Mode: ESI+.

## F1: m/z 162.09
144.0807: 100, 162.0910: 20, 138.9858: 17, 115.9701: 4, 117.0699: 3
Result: Low-mass fragments fit 144.0807 C10H10N+. RT = 1.9 min

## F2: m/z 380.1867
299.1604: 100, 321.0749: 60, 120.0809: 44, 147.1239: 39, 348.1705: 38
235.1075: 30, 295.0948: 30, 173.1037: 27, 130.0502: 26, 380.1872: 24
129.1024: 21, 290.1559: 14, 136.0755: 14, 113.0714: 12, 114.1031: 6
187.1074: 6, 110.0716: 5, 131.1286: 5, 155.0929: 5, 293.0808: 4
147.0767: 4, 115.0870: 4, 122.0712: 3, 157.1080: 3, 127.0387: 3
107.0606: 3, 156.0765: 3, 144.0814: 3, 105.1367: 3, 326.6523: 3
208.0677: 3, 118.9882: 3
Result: Low-mass fragments fit 147.1239 C5H15N4O+, 136.0755 C8H10NO+, 130.0502 C5H8NO3+, 129.1024 C6H13N2O+, 120.0809 C8H10N+, 113.0714 C5H9N2O+. RT = 1.9 min

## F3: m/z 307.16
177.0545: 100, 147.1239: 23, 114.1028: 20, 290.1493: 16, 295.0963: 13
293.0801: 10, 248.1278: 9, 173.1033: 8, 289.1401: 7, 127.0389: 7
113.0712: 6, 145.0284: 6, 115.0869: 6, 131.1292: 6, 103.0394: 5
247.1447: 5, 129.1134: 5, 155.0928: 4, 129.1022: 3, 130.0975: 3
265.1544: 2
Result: Low-mass fragments fit 147.1239 C5H15N4O+, 131.1292 C5H15N4+, 115.0869 C5H11N2O+, 113.0712 C5H9N2O+, 103.0394 C4H7O3+. RT = 2.0 min

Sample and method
Organisms in the study include: Homo sapiens, Felis catus
MS platform: qExactive
Preparation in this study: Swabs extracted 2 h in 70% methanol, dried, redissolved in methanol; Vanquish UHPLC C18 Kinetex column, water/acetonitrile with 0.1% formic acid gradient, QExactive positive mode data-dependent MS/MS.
Extract: 70% methanol swab extract
Method: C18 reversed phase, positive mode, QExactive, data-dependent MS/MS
Data set: Fermentation Festival Samples GNPS
